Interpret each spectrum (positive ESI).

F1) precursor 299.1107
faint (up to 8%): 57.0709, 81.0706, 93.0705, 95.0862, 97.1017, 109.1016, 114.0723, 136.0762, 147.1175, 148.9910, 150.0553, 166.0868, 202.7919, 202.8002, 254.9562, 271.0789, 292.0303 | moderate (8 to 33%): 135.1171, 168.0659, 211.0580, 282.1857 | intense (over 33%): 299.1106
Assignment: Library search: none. Formula: undetermined. By mass alone: 147.1175 C11H15+, 136.0762 C8H10NO+, 109.1016 C8H13+, 97.1017 C7H13+, 95.0862 C7H11+, 93.0705 C7H9+, 81.0706 C6H9+, 57.0709 C4H9+. Retention 50.8 min.

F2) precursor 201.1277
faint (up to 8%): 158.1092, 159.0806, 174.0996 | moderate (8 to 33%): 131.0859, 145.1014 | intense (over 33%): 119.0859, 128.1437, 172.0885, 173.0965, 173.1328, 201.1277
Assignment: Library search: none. Formula: undetermined. By mass alone: 145.1014 C11H13+, 131.0859 C10H11+, 128.1437 C8H18N+, 119.0859 C9H11+. Retention 50.8 min.

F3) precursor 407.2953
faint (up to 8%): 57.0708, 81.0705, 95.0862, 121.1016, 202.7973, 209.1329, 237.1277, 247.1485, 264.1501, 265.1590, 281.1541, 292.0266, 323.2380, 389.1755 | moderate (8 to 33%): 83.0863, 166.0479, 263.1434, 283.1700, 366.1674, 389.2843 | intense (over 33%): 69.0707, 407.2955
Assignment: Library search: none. Formula: undetermined. By mass alone: 121.1016 C9H13+, 95.0862 C7H11+, 83.0863 C6H11+, 81.0705 C6H9+, 69.0707 C5H9+, 57.0708 C4H9+. Retention 50.8 min.

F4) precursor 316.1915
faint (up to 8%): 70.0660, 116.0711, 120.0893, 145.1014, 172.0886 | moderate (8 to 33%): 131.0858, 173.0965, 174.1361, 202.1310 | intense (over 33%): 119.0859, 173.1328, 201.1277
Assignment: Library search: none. Formula: undetermined. By mass alone: 145.1014 C11H13+, 131.0858 C10H11+, 119.0859 C9H11+, 116.0711 C5H10NO2+, 70.0660 C4H8N+. Retention 50.9 min.

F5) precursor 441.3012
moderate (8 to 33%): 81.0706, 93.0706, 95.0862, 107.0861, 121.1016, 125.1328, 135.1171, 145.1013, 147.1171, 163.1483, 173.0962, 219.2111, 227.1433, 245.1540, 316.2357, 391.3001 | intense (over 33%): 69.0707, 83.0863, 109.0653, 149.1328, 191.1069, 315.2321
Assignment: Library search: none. Formula: undetermined. By mass alone: 163.1483 C12H19+, 149.1328 C11H17+, 147.1171 C11H15+, 145.1013 C11H13+, 125.1328 C9H17+, 121.1016 C9H13+, 109.0653 C7H9O+, 107.0861 C8H11+, 95.0862 C7H11+, 93.0706 C7H9+, 83.0863 C6H11+, 81.0706 C6H9+, 69.0707 C5H9+. Retention 50.9 min.

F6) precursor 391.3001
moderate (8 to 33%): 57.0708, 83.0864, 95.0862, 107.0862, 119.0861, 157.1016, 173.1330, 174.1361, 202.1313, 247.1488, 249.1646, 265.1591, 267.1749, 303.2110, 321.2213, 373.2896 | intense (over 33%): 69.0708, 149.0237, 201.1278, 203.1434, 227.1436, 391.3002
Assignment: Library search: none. Formula: undetermined. By mass alone: 157.1016 C12H13+, 119.0861 C9H11+, 107.0862 C8H11+, 95.0862 C7H11+, 83.0864 C6H11+, 69.0708 C5H9+, 57.0708 C4H9+. Retention 50.9 min.

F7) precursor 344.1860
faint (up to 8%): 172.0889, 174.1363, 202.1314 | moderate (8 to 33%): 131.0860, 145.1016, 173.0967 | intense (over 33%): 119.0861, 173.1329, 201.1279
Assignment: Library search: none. Formula: undetermined. By mass alone: 145.1016 C11H13+, 131.0860 C10H11+, 119.0861 C9H11+. Retention 51.0 min.

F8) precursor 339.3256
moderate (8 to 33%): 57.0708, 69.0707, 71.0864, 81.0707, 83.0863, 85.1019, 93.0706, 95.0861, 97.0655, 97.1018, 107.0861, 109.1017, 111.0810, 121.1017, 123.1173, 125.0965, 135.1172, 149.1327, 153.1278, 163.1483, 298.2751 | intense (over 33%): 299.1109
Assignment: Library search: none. Formula: undetermined. By mass alone: 125.0965 C8H13O+, 123.1173 C9H15+, 121.1017 C9H13+, 111.0810 C7H11O+, 109.1017 C8H13+, 107.0861 C8H11+, 97.1018 C7H13+, 97.0655 C6H9O+, 95.0861 C7H11+, 93.0706 C7H9+, 85.1019 C6H13+, 83.0863 C6H11+, 81.0707 C6H9+, 71.0864 C5H11+, 69.0707 C5H9+, 57.0708 C4H9+. Retention 51.0 min.

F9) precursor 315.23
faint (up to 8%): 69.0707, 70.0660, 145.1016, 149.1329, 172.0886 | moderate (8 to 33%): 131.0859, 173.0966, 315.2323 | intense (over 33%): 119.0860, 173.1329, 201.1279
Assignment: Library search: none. Formula: undetermined. By mass alone: 149.1329 C11H17+, 119.0860 C9H11+, 70.0660 C4H8N+, 69.0707 C5H9+. Retention 51.0 min.

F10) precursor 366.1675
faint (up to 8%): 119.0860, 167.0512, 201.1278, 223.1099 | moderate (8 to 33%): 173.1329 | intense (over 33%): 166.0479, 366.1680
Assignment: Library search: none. Formula: undetermined. By mass alone: 119.0860 C9H11+. Retention 51.0 min.

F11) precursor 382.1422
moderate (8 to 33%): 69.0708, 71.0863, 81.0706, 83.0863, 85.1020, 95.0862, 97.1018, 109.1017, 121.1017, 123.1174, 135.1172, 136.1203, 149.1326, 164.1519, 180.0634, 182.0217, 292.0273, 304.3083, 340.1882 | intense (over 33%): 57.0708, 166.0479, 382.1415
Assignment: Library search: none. Formula: undetermined. By mass alone: 149.1326 C11H17+, 123.1174 C9H15+, 121.1017 C9H13+, 109.1017 C8H13+, 97.1018 C7H13+, 95.0862 C7H11+, 85.1020 C6H13+, 83.0863 C6H11+, 81.0706 C6H9+, 71.0863 C5H11+, 69.0708 C5H9+, 57.0708 C4H9+. Retention 51.1 min.

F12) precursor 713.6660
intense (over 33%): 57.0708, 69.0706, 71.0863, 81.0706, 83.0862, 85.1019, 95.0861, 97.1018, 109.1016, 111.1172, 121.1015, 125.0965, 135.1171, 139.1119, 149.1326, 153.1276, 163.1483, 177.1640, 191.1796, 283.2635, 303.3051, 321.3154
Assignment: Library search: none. Formula: undetermined. By mass alone: 163.1483 C12H19+, 149.1326 C11H17+, 125.0965 C8H13O+, 121.1015 C9H13+, 111.1172 C8H15+, 109.1016 C8H13+, 97.1018 C7H13+, 95.0861 C7H11+, 85.1019 C6H13+, 83.0862 C6H11+, 81.0706 C6H9+, 71.0863 C5H11+, 69.0706 C5H9+, 57.0708 C4H9+. Retention 51.1 min.

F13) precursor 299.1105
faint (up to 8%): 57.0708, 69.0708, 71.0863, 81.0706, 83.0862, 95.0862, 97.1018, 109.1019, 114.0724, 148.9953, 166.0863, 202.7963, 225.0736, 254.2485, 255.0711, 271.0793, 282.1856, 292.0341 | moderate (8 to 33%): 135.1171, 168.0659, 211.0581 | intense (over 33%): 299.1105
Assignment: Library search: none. Formula: undetermined. By mass alone: 109.1019 C8H13+, 97.1018 C7H13+, 95.0862 C7H11+, 83.0862 C6H11+, 81.0706 C6H9+, 71.0863 C5H11+, 69.0708 C5H9+, 57.0708 C4H9+. Retention 51.1 min.

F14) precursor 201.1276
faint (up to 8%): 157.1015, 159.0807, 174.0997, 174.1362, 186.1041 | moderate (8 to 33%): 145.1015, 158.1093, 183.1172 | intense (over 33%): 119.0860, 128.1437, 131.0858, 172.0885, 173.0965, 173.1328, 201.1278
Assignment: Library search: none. Formula: undetermined. By mass alone: 157.1015 C12H13+, 145.1015 C11H13+, 131.0858 C10H11+, 128.1437 C8H18N+, 119.0860 C9H11+. Retention 51.2 min.

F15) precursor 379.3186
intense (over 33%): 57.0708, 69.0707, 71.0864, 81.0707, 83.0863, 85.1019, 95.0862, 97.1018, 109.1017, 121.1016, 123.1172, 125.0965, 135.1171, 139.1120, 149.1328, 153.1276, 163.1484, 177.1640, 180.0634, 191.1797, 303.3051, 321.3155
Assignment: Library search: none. Formula: undetermined. By mass alone: 163.1484 C12H19+, 149.1328 C11H17+, 125.0965 C8H13O+, 123.1172 C9H15+, 121.1016 C9H13+, 109.1017 C8H13+, 97.1018 C7H13+, 95.0862 C7H11+, 85.1019 C6H13+, 83.0863 C6H11+, 81.0707 C6H9+, 71.0864 C5H11+, 69.0707 C5H9+, 57.0708 C4H9+. Retention 51.2 min.

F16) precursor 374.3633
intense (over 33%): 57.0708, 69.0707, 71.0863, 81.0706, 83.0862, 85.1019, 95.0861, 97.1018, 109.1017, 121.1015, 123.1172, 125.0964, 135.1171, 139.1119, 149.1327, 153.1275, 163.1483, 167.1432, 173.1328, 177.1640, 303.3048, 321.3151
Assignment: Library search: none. Formula: undetermined. By mass alone: 163.1483 C12H19+, 149.1327 C11H17+, 123.1172 C9H15+, 121.1015 C9H13+, 109.1017 C8H13+, 97.1018 C7H13+, 95.0861 C7H11+, 85.1019 C6H13+, 83.0862 C6H11+, 81.0706 C6H9+, 71.0863 C5H11+, 69.0707 C5H9+, 57.0708 C4H9+. Retention 51.2 min.

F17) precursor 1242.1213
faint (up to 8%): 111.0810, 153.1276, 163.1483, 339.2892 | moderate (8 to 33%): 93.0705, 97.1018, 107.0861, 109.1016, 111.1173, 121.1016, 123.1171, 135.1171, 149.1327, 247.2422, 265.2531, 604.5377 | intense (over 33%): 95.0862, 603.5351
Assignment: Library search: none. Formula: undetermined. By mass alone: 163.1483 C12H19+, 149.1327 C11H17+, 123.1171 C9H15+, 121.1016 C9H13+, 111.1173 C8H15+, 109.1016 C8H13+, 107.0861 C8H11+, 97.1018 C7H13+, 95.0862 C7H11+, 93.0705 C7H9+. Retention 51.2 min.

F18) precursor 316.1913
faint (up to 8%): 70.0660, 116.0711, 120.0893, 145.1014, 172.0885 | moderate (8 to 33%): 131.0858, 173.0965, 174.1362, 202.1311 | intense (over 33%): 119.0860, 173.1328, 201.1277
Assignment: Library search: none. Formula: undetermined. By mass alone: 145.1014 C11H13+, 131.0858 C10H11+, 119.0860 C9H11+, 70.0660 C4H8N+. Retention 51.2 min.

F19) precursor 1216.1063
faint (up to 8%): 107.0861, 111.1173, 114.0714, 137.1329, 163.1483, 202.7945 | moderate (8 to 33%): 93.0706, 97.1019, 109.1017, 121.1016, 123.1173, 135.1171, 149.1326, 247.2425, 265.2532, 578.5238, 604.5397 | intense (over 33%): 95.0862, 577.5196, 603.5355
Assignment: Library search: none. Formula: undetermined. By mass alone: 149.1326 C11H17+, 123.1173 C9H15+, 121.1016 C9H13+, 111.1173 C8H15+, 109.1017 C8H13+, 97.1019 C7H13+, 95.0862 C7H11+, 93.0706 C7H9+. Retention 51.3 min.

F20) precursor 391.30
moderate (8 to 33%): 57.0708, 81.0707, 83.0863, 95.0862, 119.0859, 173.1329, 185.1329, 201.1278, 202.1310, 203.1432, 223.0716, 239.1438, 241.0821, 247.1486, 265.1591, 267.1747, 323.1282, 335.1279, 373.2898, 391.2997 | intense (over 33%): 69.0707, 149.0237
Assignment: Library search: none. Formula: undetermined. By mass alone: 119.0859 C9H11+, 95.0862 C7H11+, 83.0863 C6H11+, 81.0707 C6H9+, 69.0707 C5H9+, 57.0708 C4H9+. Retention 51.3 min.

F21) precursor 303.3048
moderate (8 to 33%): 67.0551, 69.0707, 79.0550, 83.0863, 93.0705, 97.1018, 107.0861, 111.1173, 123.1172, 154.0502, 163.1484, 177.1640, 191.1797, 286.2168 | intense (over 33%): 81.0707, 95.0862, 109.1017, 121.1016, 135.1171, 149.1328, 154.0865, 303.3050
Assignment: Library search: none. Formula: undetermined. By mass alone: 163.1484 C12H19+, 149.1328 C11H17+, 123.1172 C9H15+, 121.1016 C9H13+, 111.1173 C8H15+, 109.1017 C8H13+, 107.0861 C8H11+, 97.1018 C7H13+, 95.0862 C7H11+, 93.0705 C7H9+, 83.0863 C6H11+, 81.0707 C6H9+, 79.0550 C6H7+, 69.0707 C5H9+, 67.0551 C5H7+. Retention 51.3 min.

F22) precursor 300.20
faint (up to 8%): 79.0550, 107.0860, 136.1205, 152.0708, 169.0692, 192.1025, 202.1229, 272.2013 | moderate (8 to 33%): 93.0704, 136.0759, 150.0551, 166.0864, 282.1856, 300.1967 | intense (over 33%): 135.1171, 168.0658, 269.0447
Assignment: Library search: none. Formula: undetermined. By mass alone: 107.0860 C8H11+, 93.0704 C7H9+, 79.0550 C6H7+. Retention 51.3 min.

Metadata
Sample origin: Aspergillus aculeatus
Mass spectrometer: Q Exactive
Project: FAC-MS A terreus
Keywords: FAC-MS
Repository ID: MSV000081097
